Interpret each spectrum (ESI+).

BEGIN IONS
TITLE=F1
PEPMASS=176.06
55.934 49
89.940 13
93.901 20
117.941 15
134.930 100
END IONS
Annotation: Likely inorganic or metal-containing ion. A better scan would help confirm this. Estimated probability 0.78. tR 19.5 min.

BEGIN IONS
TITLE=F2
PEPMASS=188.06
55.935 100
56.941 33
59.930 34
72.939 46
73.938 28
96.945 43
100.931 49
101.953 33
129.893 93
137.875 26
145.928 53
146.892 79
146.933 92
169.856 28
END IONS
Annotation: Likely inorganic or metal-containing ion. A better scan would help confirm this. Estimated probability 0.78. The spectrum may be mixed. tR 19.5 min.

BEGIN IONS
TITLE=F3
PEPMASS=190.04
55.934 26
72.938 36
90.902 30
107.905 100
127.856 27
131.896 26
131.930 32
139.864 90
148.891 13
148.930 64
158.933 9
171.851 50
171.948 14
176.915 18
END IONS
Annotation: Likely inorganic or metal-containing ion. Estimated probability 0.80. tR 19.5 min.

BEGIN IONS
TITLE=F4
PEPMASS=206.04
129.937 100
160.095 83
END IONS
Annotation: Likely inorganic or metal-containing ion. A better scan would help confirm this. Estimated probability 0.78. tR 19.5 min.

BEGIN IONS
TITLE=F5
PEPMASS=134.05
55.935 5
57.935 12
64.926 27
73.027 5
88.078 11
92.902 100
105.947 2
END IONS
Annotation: Likely inorganic or metal-containing ion. A better scan would help confirm this. Estimated probability 0.78. tR 19.5 min.

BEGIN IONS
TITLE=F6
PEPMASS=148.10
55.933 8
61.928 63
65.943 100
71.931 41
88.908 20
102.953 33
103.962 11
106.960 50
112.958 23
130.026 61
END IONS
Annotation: Likely inorganic or metal-containing ion. A better scan would help confirm this. Estimated probability 0.78. tR 19.5 min.

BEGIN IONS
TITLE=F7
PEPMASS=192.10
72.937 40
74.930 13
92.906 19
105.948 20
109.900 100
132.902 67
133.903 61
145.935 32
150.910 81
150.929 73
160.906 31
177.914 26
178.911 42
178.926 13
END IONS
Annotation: Likely inorganic or metal-containing ion. A better scan would help confirm this. Estimated probability 0.78. tR 19.5 min.

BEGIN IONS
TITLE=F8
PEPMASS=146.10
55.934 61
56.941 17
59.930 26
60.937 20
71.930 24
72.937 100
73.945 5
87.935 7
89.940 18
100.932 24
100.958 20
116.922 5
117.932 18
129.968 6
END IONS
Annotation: Likely inorganic or metal-containing ion. Estimated probability 0.80. tR 19.5 min.

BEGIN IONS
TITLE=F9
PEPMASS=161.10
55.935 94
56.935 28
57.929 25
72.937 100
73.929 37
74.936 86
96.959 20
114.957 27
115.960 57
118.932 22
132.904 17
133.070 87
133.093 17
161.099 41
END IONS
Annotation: Likely inorganic or metal-containing ion. Estimated probability 0.80. tR 19.5 min.

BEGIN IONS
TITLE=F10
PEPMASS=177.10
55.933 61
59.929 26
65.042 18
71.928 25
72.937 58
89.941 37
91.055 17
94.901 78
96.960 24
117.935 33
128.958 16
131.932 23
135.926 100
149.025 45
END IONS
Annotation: Likely inorganic or metal-containing ion. A better scan would help confirm this. Estimated probability 0.78. tR 19.5 min.

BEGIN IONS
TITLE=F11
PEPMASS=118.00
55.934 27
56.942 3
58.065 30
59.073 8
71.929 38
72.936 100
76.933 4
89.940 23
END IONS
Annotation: Likely inorganic or metal-containing ion. Estimated probability 0.80. tR 19.5 min.

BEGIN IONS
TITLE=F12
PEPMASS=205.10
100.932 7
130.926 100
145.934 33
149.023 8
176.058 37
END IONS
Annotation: Likely inorganic or metal-containing ion. A better scan would help confirm this. Estimated probability 0.78. tR 19.5 min.

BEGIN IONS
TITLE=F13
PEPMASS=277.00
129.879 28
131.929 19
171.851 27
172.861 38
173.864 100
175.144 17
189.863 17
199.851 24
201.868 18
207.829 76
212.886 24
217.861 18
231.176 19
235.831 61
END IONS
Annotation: Likely inorganic or metal-containing ion. A better scan would help confirm this. Estimated probability 0.78. tR 19.5 min.

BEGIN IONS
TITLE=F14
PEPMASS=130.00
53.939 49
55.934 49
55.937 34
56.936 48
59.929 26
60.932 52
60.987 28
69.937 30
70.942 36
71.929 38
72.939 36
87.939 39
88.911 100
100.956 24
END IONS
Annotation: Likely inorganic or metal-containing ion. Estimated probability 0.80. tR 19.5 min.

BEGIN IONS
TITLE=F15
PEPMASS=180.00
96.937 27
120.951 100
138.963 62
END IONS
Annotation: Likely inorganic or metal-containing ion. A better scan would help confirm this. Estimated probability 0.78. tR 19.5 min.

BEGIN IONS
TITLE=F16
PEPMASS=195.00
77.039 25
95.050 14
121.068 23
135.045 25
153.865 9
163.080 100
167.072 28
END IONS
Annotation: Likely inorganic or metal-containing ion. A better scan would help confirm this. Estimated probability 0.78. tR 19.5 min.

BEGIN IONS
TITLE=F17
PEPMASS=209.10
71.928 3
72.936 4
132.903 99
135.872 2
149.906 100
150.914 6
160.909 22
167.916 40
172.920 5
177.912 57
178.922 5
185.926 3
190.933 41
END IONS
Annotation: Likely inorganic or metal-containing ion. Estimated probability 0.80. tR 19.5 min.

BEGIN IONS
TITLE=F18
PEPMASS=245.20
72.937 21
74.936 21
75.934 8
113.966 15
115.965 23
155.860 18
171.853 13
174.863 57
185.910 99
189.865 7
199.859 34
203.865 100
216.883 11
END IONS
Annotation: Likely inorganic or metal-containing ion. A better scan would help confirm this. Estimated probability 0.78. tR 19.5 min.

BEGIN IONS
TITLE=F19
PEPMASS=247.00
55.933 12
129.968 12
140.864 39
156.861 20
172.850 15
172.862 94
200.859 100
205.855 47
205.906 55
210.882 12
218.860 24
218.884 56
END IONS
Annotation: Likely inorganic or metal-containing ion. Estimated probability 0.80. tR 19.5 min.

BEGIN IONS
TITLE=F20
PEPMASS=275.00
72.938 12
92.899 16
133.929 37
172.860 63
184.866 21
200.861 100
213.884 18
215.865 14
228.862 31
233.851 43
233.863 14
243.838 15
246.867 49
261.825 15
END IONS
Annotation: Likely inorganic or metal-containing ion. Estimated probability 0.80. tR 19.5 min.

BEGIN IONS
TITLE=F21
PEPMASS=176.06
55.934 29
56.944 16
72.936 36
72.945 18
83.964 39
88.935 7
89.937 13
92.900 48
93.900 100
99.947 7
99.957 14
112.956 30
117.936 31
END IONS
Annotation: Likely inorganic or metal-containing ion. A better scan would help confirm this. Estimated probability 0.78. tR 19.5 min.

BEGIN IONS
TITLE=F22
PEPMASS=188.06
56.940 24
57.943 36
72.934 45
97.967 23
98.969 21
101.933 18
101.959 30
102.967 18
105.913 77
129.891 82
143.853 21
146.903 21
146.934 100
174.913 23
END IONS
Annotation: Likely inorganic or metal-containing ion. A better scan would help confirm this. Estimated probability 0.78. tR 19.5 min.

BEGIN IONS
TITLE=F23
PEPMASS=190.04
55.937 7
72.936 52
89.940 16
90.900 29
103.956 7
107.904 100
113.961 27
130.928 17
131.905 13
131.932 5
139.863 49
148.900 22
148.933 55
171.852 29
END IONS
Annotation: Likely inorganic or metal-containing ion. Estimated probability 0.80. tR 19.5 min.

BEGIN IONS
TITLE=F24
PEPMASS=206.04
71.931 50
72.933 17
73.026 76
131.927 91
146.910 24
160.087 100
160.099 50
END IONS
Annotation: Likely inorganic or metal-containing ion. A better scan would help confirm this. Estimated probability 0.78. tR 19.5 min.

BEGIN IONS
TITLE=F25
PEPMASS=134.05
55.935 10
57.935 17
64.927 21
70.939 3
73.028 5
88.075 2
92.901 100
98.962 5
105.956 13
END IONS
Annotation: Likely inorganic or metal-containing ion. Estimated probability 0.80. tR 19.5 min.

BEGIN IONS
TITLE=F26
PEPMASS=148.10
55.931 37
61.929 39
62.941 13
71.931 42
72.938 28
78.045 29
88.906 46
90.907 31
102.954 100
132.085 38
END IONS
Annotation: Likely inorganic or metal-containing ion. A better scan would help confirm this. Estimated probability 0.78. tR 19.5 min.

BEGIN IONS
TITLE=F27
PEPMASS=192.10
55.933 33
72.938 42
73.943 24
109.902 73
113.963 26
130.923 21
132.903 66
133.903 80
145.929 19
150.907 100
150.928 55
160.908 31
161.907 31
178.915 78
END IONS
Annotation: Likely inorganic or metal-containing ion. Estimated probability 0.80. tR 19.5 min.

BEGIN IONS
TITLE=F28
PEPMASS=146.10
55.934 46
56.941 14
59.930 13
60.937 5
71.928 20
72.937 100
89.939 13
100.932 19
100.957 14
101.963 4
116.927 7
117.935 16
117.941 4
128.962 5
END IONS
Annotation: Likely inorganic or metal-containing ion. Estimated probability 0.80. tR 19.5 min.

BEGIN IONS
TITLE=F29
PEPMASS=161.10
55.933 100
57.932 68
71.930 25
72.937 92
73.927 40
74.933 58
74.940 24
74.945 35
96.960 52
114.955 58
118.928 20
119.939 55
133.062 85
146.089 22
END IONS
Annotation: Likely inorganic or metal-containing ion. Estimated probability 0.80. tR 19.5 min.

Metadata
MS platform: ABI Sciex 5600 TripleTOF
This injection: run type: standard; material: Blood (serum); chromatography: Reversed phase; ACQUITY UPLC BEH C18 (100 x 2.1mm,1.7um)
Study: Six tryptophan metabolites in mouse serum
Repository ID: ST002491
